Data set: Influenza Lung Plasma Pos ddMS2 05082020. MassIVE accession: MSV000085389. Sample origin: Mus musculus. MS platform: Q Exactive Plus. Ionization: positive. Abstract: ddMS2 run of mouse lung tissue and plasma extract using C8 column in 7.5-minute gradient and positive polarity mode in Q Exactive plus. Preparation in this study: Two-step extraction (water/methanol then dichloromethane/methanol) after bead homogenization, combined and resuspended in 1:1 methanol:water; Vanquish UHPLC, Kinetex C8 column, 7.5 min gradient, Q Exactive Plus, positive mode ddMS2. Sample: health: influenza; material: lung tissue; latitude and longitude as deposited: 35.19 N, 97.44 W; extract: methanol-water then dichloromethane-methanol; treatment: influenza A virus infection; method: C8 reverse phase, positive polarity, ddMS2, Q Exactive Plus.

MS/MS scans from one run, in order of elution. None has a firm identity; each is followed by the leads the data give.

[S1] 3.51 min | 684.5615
tall [50-100%]: 89.0605; 133.0864. medium [10-50%]: 57.0708 [C4H9+]; 71.0864 [C5H11+]; 85.1019 [C6H13+]; 177.1127. short [0-10%]: 55.0552; 69.0707 [C5H9+]; 73.0656 [C4H9O+]; 83.0864 [C6H11+]; 87.0448 [C4H7O2+]; 97.1020 [C7H13+]; 111.1175 [C8H15+]; 117.0913 [C6H13O2+]; 130.0866; 221.1394; 297.3154; 341.3423 [C22H45O2+]; 385.3688; 415.2554 [C18H39O10+]; 667.5343; 684.5609 [C36H78NO10+ precursor].
Assignment: Tentatively CCCCCCCCCCCCCCCCCCOCCOCCOCCOCCOCCOCCOCCOCCOCCO or a related isomer (C36H74O10, [M+NH4]+). Class: Organooxygen compounds. (p = 0.56).
Chance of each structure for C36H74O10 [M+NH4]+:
CCCCCCCCCCCCCCCCCCOCCOCCOCCOCCOCCOCCOCCOCCOCCO (56%)
not listed (44%)

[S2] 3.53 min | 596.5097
tall [50-100%]: 89.0605. medium [10-50%]: 57.0708 [C4H9+]; 71.0864 [C5H11+]; 85.1020 [C6H13+]; 133.0865; 177.1128; 327.2025 [C14H31O8+]; 579.4844 [C32H67O8+ (NH3 lost)]. short [0-10%]: 55.0551; 69.0708 [C5H9+]; 73.0656 [C4H9O+]; 83.0863 [C6H11+]; 87.0447; 97.1019 [C7H13+]; 99.1175; 111.1173; 117.0915; 130.0867; 221.1384; 283.1758; 341.3424; 385.3707.
Assignment: Tentatively CCCCCCCCCCCCCCCCCCOCCOCCOCCOCCOCCOCCOCCO or a related isomer (C32H66O8, [M+NH4]+). Class: Organooxygen compounds. (p = 0.51).
Chance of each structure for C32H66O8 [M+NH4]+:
CCCCCCCCCCCCCCCCCCOCCOCCOCCOCCOCCOCCOCCO (51%)
not listed (49%)

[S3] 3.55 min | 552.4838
tall [50-100%]: 89.0605. medium [10-50%]: 57.0708 [C4H9+]; 71.0864 [C5H11+]; 85.1020 [C6H13+]; 133.0865; 177.1129; 283.1759 [C12H27O7+]; 535.4592 [C30H63O7+ (NH3 lost)]. short [0-10%]: 55.0553; 69.0707 [C5H9+]; 73.0658 [C4H9O+]; 83.0865 [C6H11+]; 87.0452; 97.1020 [C7H13+]; 99.1177; 111.1175; 130.0866; 221.1392; 341.3429; 367.3227; 385.3688; 491.4345.
Assignment: Tentatively CCCCCCCCCCCCCCCCCCOCCOCCOCCOCCOCCOCCO or a related isomer (C30H62O7, [M+NH4]+). Class: Organooxygen compounds. (p = 0.66).
Chance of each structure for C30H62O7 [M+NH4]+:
CCCCCCCCCCCCCCCCCCOCCOCCOCCOCCOCCOCCO (66%)
not listed (34%)

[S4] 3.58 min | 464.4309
tall [50-100%]: 89.0605; 447.4058 [C26H55O5+ (NH3 lost)]. medium [10-50%]: 57.0708 [C4H9+]; 71.0864 [C5H11+]; 85.1020 [C6H13+]; 133.0865; 177.1125; 195.1236 [C8H19O5+]. short [0-10%]: 55.0553; 67.0552 [C5H7+]; 69.0708 [C5H9+]; 73.0656 [C4H9O+]; 86.0974; 97.1023; 98.9850; 107.0712 [C4H11O3+]; 125.0007; 130.0870; 151.0967 [C6H15O4+]; 183.0426; 184.0744; 338.2796.
Assignment: Tentatively 2-[2-[2-(2-octadecoxyethoxy)ethoxy]ethoxy]ethanol, CCCCCCCCCCCCCCCCCCOCCOCCOCCOCCO or a related isomer (C26H54O5, [M+NH4]+). Class: Organooxygen compounds. (p = 0.65).
Chance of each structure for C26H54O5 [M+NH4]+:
2-[2-[2-(2-octadecoxyethoxy)ethoxy]ethoxy]ethanol, CCCCCCCCCCCCCCCCCCOCCOCCOCCOCCO (65%)
not listed (35%)

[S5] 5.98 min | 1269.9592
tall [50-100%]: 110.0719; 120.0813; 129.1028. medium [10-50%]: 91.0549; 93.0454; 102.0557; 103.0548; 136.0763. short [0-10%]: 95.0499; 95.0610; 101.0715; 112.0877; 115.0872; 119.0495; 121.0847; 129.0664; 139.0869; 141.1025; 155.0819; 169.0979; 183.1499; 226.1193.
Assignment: Low-mass fragments fit 129.0664 C5H9N2O2+, 120.0813 C8H10N+, 115.0872 C5H11N2O+, 112.0877 C5H10N3+, 110.0719 C5H8N3+, 103.0548 C8H7+, 102.0557 C4H8NO2+, 101.0715 C4H9N2O+, 95.0610 C5H7N2+, 93.0454 C5H5N2+, 91.0549 C7H7+. Possible markers: 120.0813 (phenylalanine immonium), 110.0719 (histidine immonium), 91.0549 (benzyl or tropylium). No confident formula. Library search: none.

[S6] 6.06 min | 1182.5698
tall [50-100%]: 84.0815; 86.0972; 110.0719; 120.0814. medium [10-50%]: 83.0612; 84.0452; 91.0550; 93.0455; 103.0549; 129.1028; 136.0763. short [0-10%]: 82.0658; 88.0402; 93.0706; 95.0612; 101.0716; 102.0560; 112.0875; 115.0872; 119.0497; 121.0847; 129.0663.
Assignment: Low-mass fragments fit 120.0814 C8H10N+, 115.0872 C5H11N2O+, 112.0875 C5H10N3+, 110.0719 C5H8N3+, 103.0549 C8H7+, 102.0560 C4H8NO2+, 101.0716 C4H9N2O+, 93.0455 C5H5N2+, 91.0550 C7H7+, 86.0972 C5H12N+, 84.0815 C5H10N+, 84.0452 C4H6NO+, 83.0612 C4H7N2+. Possible markers: 120.0814 (phenylalanine immonium), 110.0719 (histidine immonium), 91.0550 (benzyl or tropylium). No confident formula. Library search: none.

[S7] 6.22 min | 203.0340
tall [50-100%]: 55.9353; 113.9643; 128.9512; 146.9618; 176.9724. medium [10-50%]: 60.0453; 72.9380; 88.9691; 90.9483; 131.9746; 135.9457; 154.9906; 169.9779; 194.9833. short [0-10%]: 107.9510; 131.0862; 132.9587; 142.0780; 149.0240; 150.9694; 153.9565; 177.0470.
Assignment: Reads as inorganic or metal-containing ion. (p = 0.65)
